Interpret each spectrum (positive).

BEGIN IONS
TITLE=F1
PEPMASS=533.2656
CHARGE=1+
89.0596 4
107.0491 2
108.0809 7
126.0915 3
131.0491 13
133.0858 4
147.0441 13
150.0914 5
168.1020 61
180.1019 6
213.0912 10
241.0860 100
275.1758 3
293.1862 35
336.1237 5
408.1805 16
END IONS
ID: By mass alone: 168.1020 C9H14NO2+, 150.0914 C9H12NO+, 108.0809 C7H10N+. No formula scored well. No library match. Observed at 3.8 min.

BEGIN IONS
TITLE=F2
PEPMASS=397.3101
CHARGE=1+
81.0701 15 C6H9+
83.0857 9 C6H11+
95.0857 22 C7H11+
97.1013 12 C7H13+
105.0698 16 C8H9+
107.0855 16 C8H11+
109.1011 16 C8H13+
121.1010 12 C9H13+
133.1012 15 C10H13+
135.1169 12 C10H15+
145.1015 12 C11H13+
147.1169 11 C11H15+
159.1168 19 C12H15+
173.1326 11 C13H17+
213.1639 14 C16H21+
241.1947 13 C18H25+
272.1283 38
397.3109 100 C27H41O2+ precursor
END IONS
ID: Ion formula C27H41O2+; adduct and structure open. Class: Steroids and steroid derivatives. Observed at 4.4 min.

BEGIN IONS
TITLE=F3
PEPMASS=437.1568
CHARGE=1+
55.0548 11 C4H7+
67.0546 22 C5H7+
69.0704 13 C5H9+
81.0701 19 C6H9+
83.0857 11 C6H11+
89.0598 12 C4H9O2+
95.0855 25 C7H11+
105.0335 10 C7H5O+
107.0854 15 C8H11+
109.1012 22 C8H13+
119.0855 12 C9H11+
121.1011 14 C9H13+
133.0857 13 C6H13O3+
133.1010 11 C10H13+
135.1167 9 C10H15+
163.1119 9 C11H15O+
227.1277 12 C12H19O4+
437.1581 100 C23H26NaO7+ precursor
END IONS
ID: Likely formula C23H26O7 ([M+Na]+, ion C23H26NaO7+). Observed at 5.3 min.

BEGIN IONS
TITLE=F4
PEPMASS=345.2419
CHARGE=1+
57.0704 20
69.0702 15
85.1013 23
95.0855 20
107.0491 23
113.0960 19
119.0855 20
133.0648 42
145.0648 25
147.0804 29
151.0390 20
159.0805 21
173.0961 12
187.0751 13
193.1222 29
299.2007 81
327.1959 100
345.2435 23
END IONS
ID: Mass differences fit C2H6O to 299.2007. By mass alone: 119.0855 C9H11+, 113.0960 C7H13O+, 107.0491 C7H7O+, 95.0855 C7H11+, 85.1013 C6H13+, 69.0702 C5H9+, 57.0704 C4H9+. No formula scored well. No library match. Observed at 5.4 min.

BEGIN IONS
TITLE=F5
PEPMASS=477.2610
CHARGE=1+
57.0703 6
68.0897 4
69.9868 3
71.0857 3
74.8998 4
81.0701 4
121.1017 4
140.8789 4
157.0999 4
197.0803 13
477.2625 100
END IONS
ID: By mass alone: 121.1017 C9H13+, 81.0701 C6H9+, 71.0857 C5H11+, 57.0703 C4H9+. No formula scored well. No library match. Observed at 6.3 min.

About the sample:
Source: Homo sapiens
Mass spectrometer: Q Exactive
Preparation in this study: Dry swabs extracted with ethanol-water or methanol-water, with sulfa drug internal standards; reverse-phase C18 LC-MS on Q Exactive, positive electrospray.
Extract: ethanol-water (9:1)
Clinical group: Staphylococcus aureus device infection
Material: feces swab
Treatment: bacteriophage therapy with antibiotics
Method: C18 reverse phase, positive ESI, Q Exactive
Time: day 18
Project: Bacteriophage
Keywords: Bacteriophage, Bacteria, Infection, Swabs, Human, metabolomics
